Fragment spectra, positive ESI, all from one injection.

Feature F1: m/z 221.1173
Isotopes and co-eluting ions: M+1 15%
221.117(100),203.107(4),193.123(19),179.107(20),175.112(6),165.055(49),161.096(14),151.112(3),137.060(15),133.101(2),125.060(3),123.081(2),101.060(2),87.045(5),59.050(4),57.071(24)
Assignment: Likely formula C13H16O3 ([M+H]+, ion C13H17O3+). Retention 1178 s. Energy setting: 30.
Peak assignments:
  57.071 C4H9+
  59.050 C3H7O+
  87.045 C4H7O2+
  101.060 C5H9O2+
  125.060 C7H9O2+
  133.101 C10H13+
  137.060 C8H9O2+
  151.112 C10H15O+
  161.096 C11H13O+
  165.055 C9H9O3+
  175.112 C12H15O+
  179.107 C11H15O2+
  193.123 C12H17O2+
  203.107 C13H15O2+
  221.117 precursor

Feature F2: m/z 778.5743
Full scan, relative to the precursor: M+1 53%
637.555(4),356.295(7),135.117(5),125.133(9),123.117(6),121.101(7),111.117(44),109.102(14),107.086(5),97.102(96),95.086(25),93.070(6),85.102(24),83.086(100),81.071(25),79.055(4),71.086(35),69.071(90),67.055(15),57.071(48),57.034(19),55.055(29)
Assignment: Tentative composition C43H82NNaO7P+. Retention 1180 s. Energy setting: 30.
Peak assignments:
  55.055 C4H7+
  57.034 C3H5O+
  57.071 C4H9+
  67.055 C5H7+
  69.071 C5H9+
  71.086 C5H11+
  79.055 C6H7+
  81.071 C6H9+
  83.086 C6H11+
  85.102 C6H13+
  93.070 C7H9+
  95.086 C7H11+
  97.102 C7H13+
  107.086 C8H11+
  109.102 C8H13+
  111.117 C8H15+
  121.101 C9H13+
  123.117 C9H15+
  125.133 C9H17+
  135.117 C10H15+
  356.295 C24H38NO+

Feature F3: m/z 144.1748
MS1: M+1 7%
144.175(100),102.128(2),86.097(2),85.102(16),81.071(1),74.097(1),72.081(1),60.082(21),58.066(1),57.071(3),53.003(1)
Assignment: Tentative composition C9H22N+. The call may need more than this one scan. Retention 1180 s. Energy setting: 30.
Peak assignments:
  57.071 C4H9+
  60.082 C3H10N+
  72.081 C4H10N+
  85.102 C6H13+
  86.097 C5H12N+
  102.128 C6H16N+
  144.175 precursor

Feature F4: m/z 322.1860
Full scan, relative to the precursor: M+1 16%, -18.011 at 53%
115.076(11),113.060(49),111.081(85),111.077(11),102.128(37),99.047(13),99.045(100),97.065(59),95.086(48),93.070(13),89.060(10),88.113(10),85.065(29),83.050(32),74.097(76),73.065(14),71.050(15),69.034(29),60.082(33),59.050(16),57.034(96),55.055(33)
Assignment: Tentative composition C14H28NO7+. Retention 1184 s. Energy setting: 30.
Peak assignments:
  55.055 C4H7+
  57.034 C3H5O+
  59.050 C3H7O+
  69.034 C4H5O+
  71.050 C4H7O+
  73.065 C4H9O+
  83.050 C5H7O+
  85.065 C5H9O+
  89.060 C4H9O2+
  93.070 C7H9+
  95.086 C7H11+
  97.065 C6H9O+
  99.045 C5H7O2+
  111.081 C7H11O+
  113.060 C6H9O2+
  115.076 C6H11O2+

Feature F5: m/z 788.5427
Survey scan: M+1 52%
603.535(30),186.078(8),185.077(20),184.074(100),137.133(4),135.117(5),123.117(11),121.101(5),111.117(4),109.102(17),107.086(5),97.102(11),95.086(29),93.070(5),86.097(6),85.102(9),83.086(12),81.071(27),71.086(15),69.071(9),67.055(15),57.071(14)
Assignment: Likely formula C42H78NO10P ([M+H]+, ion C42H79NO10P+). Likely class: Glycerophospholipids. Retention 1186 s. Energy setting: 30.
Peak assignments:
  57.071 C4H9+
  67.055 C5H7+
  69.071 C5H9+
  71.086 C5H11+
  81.071 C6H9+
  83.086 C6H11+
  85.102 C6H13+
  86.097 C5H12N+
  93.070 C7H9+
  95.086 C7H11+
  97.102 C7H13+
  107.086 C8H11+
  109.102 C8H13+
  111.117 C8H15+
  121.101 C9H13+
  123.117 C9H15+
  135.117 C10H15+
  137.133 C10H17+
  184.074 C5H15NO4P+
  603.535 C39H71O4+

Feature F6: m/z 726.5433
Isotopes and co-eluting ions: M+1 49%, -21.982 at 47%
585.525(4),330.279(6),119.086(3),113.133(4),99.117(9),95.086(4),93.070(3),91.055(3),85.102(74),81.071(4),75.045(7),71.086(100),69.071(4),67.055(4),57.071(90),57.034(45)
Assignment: Tentative composition C41H77NO7P+. Likely class: Glycerophospholipids. Retention 1186 s. Energy setting: 30.
Peak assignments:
  57.034 C3H5O+
  57.071 C4H9+
  69.071 C5H9+
  71.086 C5H11+
  75.045 C3H7O2+
  81.071 C6H9+
  85.102 C6H13+
  95.086 C7H11+
  99.117 C7H15+
  113.133 C8H17+
  330.279 C22H36NO+

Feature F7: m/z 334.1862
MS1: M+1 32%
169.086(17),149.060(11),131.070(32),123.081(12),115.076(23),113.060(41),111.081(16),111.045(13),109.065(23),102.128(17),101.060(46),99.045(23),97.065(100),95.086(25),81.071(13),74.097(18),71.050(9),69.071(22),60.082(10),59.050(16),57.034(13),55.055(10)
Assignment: Likely formula C15H24O7 ([M+NH4]+, ion C15H28NO7+). Retention 1186 s. Energy setting: 30.
Peak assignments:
  55.055 C4H7+
  57.034 C3H5O+
  59.050 C3H7O+
  69.071 C5H9+
  71.050 C4H7O+
  81.071 C6H9+
  95.086 C7H11+
  97.065 C6H9O+
  99.045 C5H7O2+
  101.060 C5H9O2+
  109.065 C7H9O+
  111.045 C6H7O2+
  111.081 C7H11O+
  113.060 C6H9O2+
  115.076 C6H11O2+
  123.081 C8H11O+
  131.070 C6H11O3+
  149.060 C9H9O2+
  169.086 C9H13O3+

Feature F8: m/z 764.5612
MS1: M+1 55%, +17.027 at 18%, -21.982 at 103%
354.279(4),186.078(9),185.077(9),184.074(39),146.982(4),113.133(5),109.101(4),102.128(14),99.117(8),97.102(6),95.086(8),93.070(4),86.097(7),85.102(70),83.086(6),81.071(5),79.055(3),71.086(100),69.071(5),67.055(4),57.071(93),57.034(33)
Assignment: Low-mass fragments fit 113.133 C8H17+, 102.128 C6H16N+, 99.117 C7H15+, 97.102 C7H13+, 95.086 C7H11+, 86.097 C5H12N+, 85.102 C6H13+, 83.086 C6H11+, 81.071 C6H9+, 71.086 C5H11+. Retention 1186 s. Energy setting: 30.

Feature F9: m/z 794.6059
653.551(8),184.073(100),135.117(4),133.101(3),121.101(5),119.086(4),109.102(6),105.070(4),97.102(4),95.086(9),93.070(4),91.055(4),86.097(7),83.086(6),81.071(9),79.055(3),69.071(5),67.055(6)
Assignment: Likely the lipid PC O-38:5 (C46H84NO7P, [M+H]+). The spectrum may be mixed. Retention 1189 s. Energy setting: 30.
Peak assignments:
  67.055 C5H7+
  69.071 C5H9+
  81.071 C6H9+
  83.086 C6H11+
  86.097 C5H12N+
  91.055 C7H7+
  93.070 C7H9+
  95.086 C7H11+
  109.102 C8H13+
  121.101 C9H13+
  184.073 C5H15NO4P+

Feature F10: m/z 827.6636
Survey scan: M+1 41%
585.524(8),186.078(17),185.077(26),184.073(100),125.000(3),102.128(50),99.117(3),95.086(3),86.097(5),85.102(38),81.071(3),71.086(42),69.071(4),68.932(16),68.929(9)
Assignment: Low-mass fragments fit 102.128 C6H16N+, 86.097 C5H12N+, 85.102 C6H13+, 71.086 C5H11+. Retention 1190 s. Energy setting: 30.

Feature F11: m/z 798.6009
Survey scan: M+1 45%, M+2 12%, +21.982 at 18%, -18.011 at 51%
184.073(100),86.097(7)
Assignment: Tentative composition C45H85NO8P+. Likely class: Glycerophospholipids. Retention 1193 s. Energy setting: 30.
Peak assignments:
  86.097 C5H12N+
  184.073 C5H15NO4P+

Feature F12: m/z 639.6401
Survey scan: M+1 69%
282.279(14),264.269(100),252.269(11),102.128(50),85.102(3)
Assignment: Tentatively the lipid Cer 40:1;O2 (C40H79NO3, [M+NH4]+). Retention 1193 s. Energy setting: 30.
Peak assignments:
  102.128 C6H16N+
  252.269 C17H34N+
  264.269 C18H34N+
  282.279 C18H36NO+

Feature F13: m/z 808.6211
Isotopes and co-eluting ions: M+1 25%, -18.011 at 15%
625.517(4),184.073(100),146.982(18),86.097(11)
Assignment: Tentative composition C47H87NO7P+. Retention 1193 s. Energy setting: 30.
Peak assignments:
  86.097 C5H12N+
  184.073 C5H15NO4P+

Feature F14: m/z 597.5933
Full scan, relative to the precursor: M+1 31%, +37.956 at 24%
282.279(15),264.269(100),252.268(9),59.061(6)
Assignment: Tentatively the lipid Cer 37:1;O2 (C37H73NO3, [M+NH4]+). Retention 1193 s. Energy setting: 30.
Peak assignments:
  59.061 C2H7N2+
  252.268 C17H34N+
  264.269 C18H34N+
  282.279 C18H36NO+

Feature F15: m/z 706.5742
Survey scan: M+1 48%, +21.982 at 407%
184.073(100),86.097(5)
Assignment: Likely formula C39H80NO7P ([M+H]+, ion C39H81NO7P+). Likely class: Glycerophospholipids. Retention 1195 s. Energy setting: 30.
Peak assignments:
  86.097 C5H12N+
  184.073 C5H15NO4P+

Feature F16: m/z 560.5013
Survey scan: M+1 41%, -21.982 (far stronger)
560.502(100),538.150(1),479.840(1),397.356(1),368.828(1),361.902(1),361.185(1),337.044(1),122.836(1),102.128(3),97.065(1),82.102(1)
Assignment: The ion is C34H67NNaO3+. Another ion of the same compound would help confirm this. Retention 1195 s. Energy setting: 30.

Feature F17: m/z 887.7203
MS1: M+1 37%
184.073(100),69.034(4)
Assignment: Likely formula C50H96NO8P ([M+NH4]+, ion C50H100N2O8P+). Likely class: Glycerophospholipids. Retention 1198 s. Energy setting: 30.
Peak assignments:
  69.034 C4H5O+
  184.073 C5H15NO4P+

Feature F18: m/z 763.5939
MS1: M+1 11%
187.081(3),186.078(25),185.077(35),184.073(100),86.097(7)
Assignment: Tentative composition C41H84N2O8P+. Retention 1201 s. Energy setting: 30.
Peak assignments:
  86.097 C5H12N+
  184.073 C5H15NO4P+

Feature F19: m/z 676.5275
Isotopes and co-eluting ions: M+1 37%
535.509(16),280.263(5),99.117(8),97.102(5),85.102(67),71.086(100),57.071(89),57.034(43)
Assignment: Tentative composition C37H75NO7P+. Likely class: Glycerophospholipids. Retention 1202 s. Energy setting: 30.
Peak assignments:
  57.034 C3H5O+
  57.071 C4H9+
  71.086 C5H11+
  85.102 C6H13+
  97.102 C7H13+
  99.117 C7H15+
  280.263 C18H34NO+
  535.509 C35H67O3+

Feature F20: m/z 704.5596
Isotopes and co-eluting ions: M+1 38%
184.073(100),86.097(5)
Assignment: Likely the lipid PC O-31:1 (C39H78NO7P, [M+H]+). Retention 1211 s. Energy setting: 30.
Peak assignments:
  86.097 C5H12N+
  184.073 C5H15NO4P+

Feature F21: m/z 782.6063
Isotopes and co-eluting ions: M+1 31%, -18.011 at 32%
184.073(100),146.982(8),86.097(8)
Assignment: Tentative composition C45H85NO7P+. Retention 1218 s. Energy setting: 30.
Peak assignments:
  86.097 C5H12N+
  184.073 C5H15NO4P+

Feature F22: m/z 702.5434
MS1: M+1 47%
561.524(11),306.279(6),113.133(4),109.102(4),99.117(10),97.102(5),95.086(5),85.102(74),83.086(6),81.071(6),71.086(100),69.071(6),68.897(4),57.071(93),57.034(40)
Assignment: Tentative composition C39H77NO7P+. Likely class: Glycerophospholipids. Retention 1218 s. Energy setting: 30.
Peak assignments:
  57.034 C3H5O+
  57.071 C4H9+
  69.071 C5H9+
  71.086 C5H11+
  81.071 C6H9+
  83.086 C6H11+
  85.102 C6H13+
  95.086 C7H11+
  97.102 C7H13+
  99.117 C7H15+
  113.133 C8H17+
  306.279 C20H36NO+
  561.524 C37H69O3+

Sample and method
Source: Homo sapiens
Mass spectrometer: Thermo Q Exactive Orbitrap
Sample metadata: strain: MiaPaCa-2; material: pancreatic cancer cells; extract: methanol/MTBE/water lipid extraction (upper MTBE phase); chromatography: Reversed phase; Cadenza CD-C18 HPLC column (3.0 μm) 2.0 mm i.d. x 150 mm length (Imtakt, CD025)
Data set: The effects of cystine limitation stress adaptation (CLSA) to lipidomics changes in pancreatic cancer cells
